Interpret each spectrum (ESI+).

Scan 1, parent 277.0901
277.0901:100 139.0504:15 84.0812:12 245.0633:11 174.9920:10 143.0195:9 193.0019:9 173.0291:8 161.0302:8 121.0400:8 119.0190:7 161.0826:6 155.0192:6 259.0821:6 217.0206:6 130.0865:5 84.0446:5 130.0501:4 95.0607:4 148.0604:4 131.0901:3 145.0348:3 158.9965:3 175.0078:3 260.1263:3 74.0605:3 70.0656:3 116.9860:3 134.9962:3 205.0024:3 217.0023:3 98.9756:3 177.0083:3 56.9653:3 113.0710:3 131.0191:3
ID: Possibly a dimer of the ion at 139.0504. Losses from the precursor: CH4O to 245.0633. Fragments with one fitting formula: 161.0826 C8H9N4+, 139.0504 C6H7N2O2+, 130.0865 C6H12NO2+, 130.0501 C5H8NO3+, 113.0710 C5H9N2O+, 95.0607 C5H7N2+, 84.0812 C5H10N+, 84.0446 C4H6NO+, 74.0605 C3H8NO+, 70.0656 C4H8N+. No formula scored well. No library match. Retention time: 0.3 min.

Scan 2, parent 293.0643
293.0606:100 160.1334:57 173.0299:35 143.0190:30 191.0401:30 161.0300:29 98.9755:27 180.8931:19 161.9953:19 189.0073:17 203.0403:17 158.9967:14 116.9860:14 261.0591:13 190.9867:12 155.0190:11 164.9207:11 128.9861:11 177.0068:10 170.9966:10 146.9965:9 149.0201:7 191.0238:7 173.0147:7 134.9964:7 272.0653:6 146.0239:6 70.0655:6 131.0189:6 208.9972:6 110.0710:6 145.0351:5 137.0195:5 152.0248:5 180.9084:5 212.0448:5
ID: Fragments with one fitting formula: 110.0710 C5H8N3+, 70.0655 C4H8N+. No formula scored well. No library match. Retention time: 0.3 min.

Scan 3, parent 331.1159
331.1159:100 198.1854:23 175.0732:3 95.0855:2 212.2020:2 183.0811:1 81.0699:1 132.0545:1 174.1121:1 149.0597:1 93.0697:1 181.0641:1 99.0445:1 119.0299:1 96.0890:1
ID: Composition C16H20NaO6+; not identified further. This ion alone may not settle the call. Retention time: 3.9 min.

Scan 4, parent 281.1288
211.0756:100[C14H11O2+ loss of C3H6N2] 281.1283:79[C17H17N2O2+ (precursor)] 197.0598:27[C13H9O2+ loss of C4H8N2] 225.0913:25[C15H13O2+ loss of C2H4N2] 199.0757:13[C13H11O2+ loss of C4H6N2] 266.1050:8 239.1068:7[C16H15O2+ loss of CH2N2] 213.0913:5[C14H13O2+ loss of C3H4N2] 164.0708:5[C9H10NO2+] 183.0809:4[C13H11O+ loss of C4H6N2O] 263.1422:4
ID: C17H17N2O2+; most likely C17H16N2O2 as [M+H]+. No structure assigned. (p = 0.79). Retention time: 4.1 min.

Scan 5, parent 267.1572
267.1571:100[C13H24NaO4+ (precursor)] 209.1173:16 249.1487:12 107.0859:12[C8H11+] 95.0855:11[C7H11+] 121.1012:10[C9H13+] 147.1173:10[C11H15+] 81.0700:9[C6H9+] 249.1850:9 111.0804:8[C7H11O+] 97.0650:8[C6H9O+] 99.0443:8[C5H7O2+] 93.0700:8[C7H9+] 109.1014:7[C8H13+] 137.0959:6[C9H13O+] 119.0859:6[C9H11+] 191.1079:6 67.0548:6[C5H7+] 81.0337:6[C5H5O+] 69.0704:5[C5H9+] 226.1232:5 95.0493:5[C6H7O+] 175.1129:5[C12H15O+ loss of CH9NaO3] 79.0547:5[C6H7+] 139.0755:5[C8H11O2+] 123.0805:5[C8H11O+] 145.1018:4[C11H13+] 192.1651:4 85.0287:4[C4H5O2+] 163.1133:4 83.0861:4[C6H11+] 55.0548:4[C4H7+] 123.0423:4[C5H8NaO2+] 83.0491:4[C5H7O+] 135.1175:4[C10H15+] 109.0643:4[C7H9O+]
ID: Best ion formula, uncertain: C13H24NaO4+. The call may need more than this one scan. (p = 0.66). Retention time: 3.8 min.
Structure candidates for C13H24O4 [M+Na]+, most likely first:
  Brassylic acid, O=C(O)CCCCCCCCCCCC(=O)O 0.23
  CC(C)C(O)C1(C)CCC(C(=O)O)C(C)(C)O1 0.03
  none of these 0.74

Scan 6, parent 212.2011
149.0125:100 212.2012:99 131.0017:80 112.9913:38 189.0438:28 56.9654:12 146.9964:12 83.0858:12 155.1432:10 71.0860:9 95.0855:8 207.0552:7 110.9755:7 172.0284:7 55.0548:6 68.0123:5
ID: Fragments with one fitting formula: 155.1432 C10H19O+, 95.0855 C7H11+, 83.0858 C6H11+, 71.0860 C5H11+, 55.0548 C4H7+. No formula scored well. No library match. Retention time: 3.8 min.

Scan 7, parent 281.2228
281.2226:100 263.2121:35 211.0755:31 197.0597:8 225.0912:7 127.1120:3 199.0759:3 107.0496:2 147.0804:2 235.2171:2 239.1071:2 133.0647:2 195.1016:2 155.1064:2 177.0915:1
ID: C16H29N2O2+; most likely C16H28N2O2 as [M+H]+. No structure assigned. Retention time: 3.4 min.

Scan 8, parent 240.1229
111.0806:100[C7H11O+] 240.1231:23[C12H18NO4+ (precursor)] 130.0499:14[C5H8NO3+] 182.0813:13[C9H12NO3+ loss of C3H6O] 102.0551:10[C4H8NO2+] 69.0339:10[C4H5O+] 84.0446:8[C4H6NO+] 83.0857:7[C6H11+] 55.0548:5[C4H7+] 126.0552:5[C6H8NO2+]
ID: Best ion formula, uncertain: C12H18NO4+. Likely class: Carboxylic acids and derivatives. (p = 0.84). Retention time: 1.1 min.
Structure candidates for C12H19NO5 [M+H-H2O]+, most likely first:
  2-[[(E)-hept-2-enoyl]amino]pentanedioic acid, CCCCC=CC(=O)NC(CCC(=O)O)C(=O)O 0.27
  2-(3-methylhex-2-enoylamino)pentanedioic acid, CCCC(C)=CC(=O)NC(CCC(=O)O)C(=O)O (in silico) 0.03
  none of these 0.70

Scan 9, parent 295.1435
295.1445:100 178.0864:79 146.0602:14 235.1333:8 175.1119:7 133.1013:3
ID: Formula candidates: C18H19N2O2+ (score 0.11, explains 89%). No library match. Retention time: 3.9 min.

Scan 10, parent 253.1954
253.1962:100[C19H25+ (precursor)] 197.1328:27[C15H17+ loss of C4H8] 81.0702:17[C6H9+] 95.0859:17[C7H11+] 119.0857:12[C9H11+] 157.1017:12[C12H13+ loss of C7H12] 133.1014:11[C10H13+] 99.0807:11 171.1171:11[C13H15+ loss of C6H10] 109.1012:10[C8H13+] 69.0704:9[C5H9+] 67.0548:9[C5H7+] 145.1018:9[C11H13+] 107.0857:8[C8H11+] 93.0702:8[C7H9+] 121.1012:7[C9H13+] 71.0861:7[C5H11+] 83.0858:7[C6H11+] 147.1168:7[C11H15+] 95.0493:7 105.0702:7[C8H9+] 91.0543:6[C7H7+] 143.0860:6[C11H11+] 159.1166:6[C12H15+ loss of C7H10] 127.0759:5 123.1176:5[C9H15+] 177.1023:5 235.1697:5 189.1646:5[C14H21+ loss of C5H4] 55.0548:5[C4H7+] 211.1492:5[C16H19+ loss of C3H6] 57.0704:5[C4H9+] 217.1956:4 155.0855:4[C12H11+ loss of C7H14] 183.1171:4[C14H15+ loss of C5H10] 170.0485:4
ID: Best ion formula, uncertain: C19H25+. (p = 0.80). Retention time: 4.4 min.

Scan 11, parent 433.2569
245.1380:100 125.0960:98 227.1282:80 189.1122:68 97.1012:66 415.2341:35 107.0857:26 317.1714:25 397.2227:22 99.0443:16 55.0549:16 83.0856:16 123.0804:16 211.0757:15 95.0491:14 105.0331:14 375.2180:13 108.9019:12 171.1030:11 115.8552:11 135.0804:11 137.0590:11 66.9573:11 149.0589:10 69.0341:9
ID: Fragments with one fitting formula: 135.0804 C9H11O+, 125.0960 C8H13O+, 123.0804 C8H11O+, 107.0857 C8H11+, 99.0443 C5H7O2+, 97.1012 C7H13+, 95.0491 C6H7O+, 83.0856 C6H11+, 69.0341 C4H5O+. Formula candidates: C23H38NaO6+ (score 0.10, explains 72%). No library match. Retention time: 3.9 min.

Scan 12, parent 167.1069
84.9600:100 109.0650:78[C7H9O+ loss of C3H6O] 107.0858:48[C8H11+ loss of C2H4O2] 167.1064:46[C10H15O2+ (precursor)] 107.0494:42[C7H7O+ loss of C3H8O] 149.0964:31[C10H13O+ loss of H2O] 79.0545:26[C6H7+ loss of C4H8O2] 121.1011:22[C9H13+ loss of CH2O2] 93.0702:21[C7H9+ loss of C3H6O2] 102.9703:19 121.0651:18[C8H9O+ loss of C2H6O] 81.0701:17[C6H9+ loss of C4H6O2] 125.0601:14[C7H9O2+ loss of C3H6] 125.0961:14[C8H13O+ loss of C2H2O] 120.9811:12 123.0443:12[C7H7O2+ loss of C3H8] 91.0544:10[C7H7+ loss of C3H8O2] 97.0649:10[C6H9O+ loss of C4H6O] 149.0604:10 124.0524:10 123.0804:10[C8H11O+ loss of C2H4O] 152.0470:9 139.0757:9[C8H11O2+ loss of C2H4] 111.0807:9[C7H11O+ loss of C3H4O] 131.0858:9[C10H11+ loss of 2 H2O] 95.0492:9[C6H7O+ loss of C4H8O] 55.0185:8[C3H3O+] 69.0338:8[C4H5O+ loss of C6H10O] 109.0286:7[C6H5O2+ loss of C4H10] 56.9653:7 149.0242:7 97.1014:7[C7H13+ loss of C3H2O2] 83.0499:7[C5H7O+ loss of C5H8O] 143.9970:6 95.0860:5[C7H11+ loss of C3H4O2] 105.0704:5[C8H9+ loss of C2H6O2]
ID: Composition C10H15O2+; not identified further. (p = 1.00). Retention time: 2.1 min.

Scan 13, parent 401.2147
83.0858:100[C6H11+] 125.0963:78[C8H13O+] 97.1013:58[C7H13+] 111.0806:53[C7H11O+] 175.0968:49[C8H15O4+] 401.2185:46[C16H29N6O6+ (precursor)] 189.1124:45[C9H17O4+] 55.0548:28[C4H7+] 157.0862:23[C8H13O3+] 227.1281:21[C12H19O4+] 107.0857:18[C8H11+] 213.1127:17[C11H17O4+] 69.0703:16[C5H9+] 171.1021:10[C9H15O3+] 129.0910:8[C7H13O2+] 139.0754:8[C8H11O2+] 383.2070:7 67.0547:7[C5H7+] 79.0545:7[C6H7+] 135.0806:7[C9H11O+] 93.0701:7[C7H9+] 143.1069:6[C8H15O2+] 81.0702:6[C6H9+] 149.0599:5[C9H9O2+]
ID: Best ion formula, uncertain: C16H29N6O6+. The call may need more than this one scan. (p = 0.66). Retention time: 3.7 min.

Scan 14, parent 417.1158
167.0704:100[C9H11O3+] 181.0499:82[C9H9O4+] 233.0824:30 173.0596:18[C11H9O2+] 205.0863:13[C12H13O3+] 387.1416:11 264.9367:8 123.0445:8[C7H7O2+] 107.0491:8[C7H7O+] 280.9934:7 145.0653:7[C10H9O+] 399.1384:7 129.1161:6 201.0558:6[C12H9O3+] 101.0786:5 117.9303:5
ID: C19H22NaO9+; most likely C19H22O9 as [M+Na]+. No structure assigned. (p = 0.81). Retention time: 2.7 min.
Structure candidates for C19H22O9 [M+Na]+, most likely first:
  COc1cc(C(O)C(CO)Oc2c(OC)cc(C(=O)O)cc2OC)ccc1O 0.34
  none of these 0.66

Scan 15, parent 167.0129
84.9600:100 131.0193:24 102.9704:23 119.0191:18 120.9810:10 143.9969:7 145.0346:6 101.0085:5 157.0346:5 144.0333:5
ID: Reads as metal adduct ion. (p = 0.66). Retention time: 0.2 min.

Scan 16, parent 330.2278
267.1593:100[C15H23O4+ (*C1OC2OC3(C)CCC4C(C)CCC(C1C)C24OO3)] 209.1175:53 330.2265:21[C17H32NO5+ (precursor)] 158.1179:16[C8H16NO2+] 249.1483:14[C15H21O3+ loss of C2H11NO2] 172.1340:10[C9H18NO2+] 89.0599:8 191.1070:7 315.0865:7 174.9044:7 116.9474:6 107.9588:5 143.9466:5 73.9275:5 62.0849:5
ID: [M+NH4]+ of C17H28O5, probably Arteether, CCOC1OC2OC3(C)CCC4C(C)CCC(C1C)C24OO3. Likely class: Prenol lipids. (p = 0.84). Retention time: 2.9 min.
Structure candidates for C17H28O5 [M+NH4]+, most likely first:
  Arteether, CCOC1OC2OC3(C)CCC4C(C)CCC(C1C)C24OO3 0.84
  none of these 0.16

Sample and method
Sample origin: Homo sapiens
Mass spectrometer: Q Exactive
This injection: treatment: bacteriophage therapy with antibiotics; extract: ethanol-water (1:1); material: skin swab; method: C18 reverse phase, positive ESI, Q Exactive; clinical group: Staphylococcus aureus device infection; time: day 23
Data set: Bacteriophage
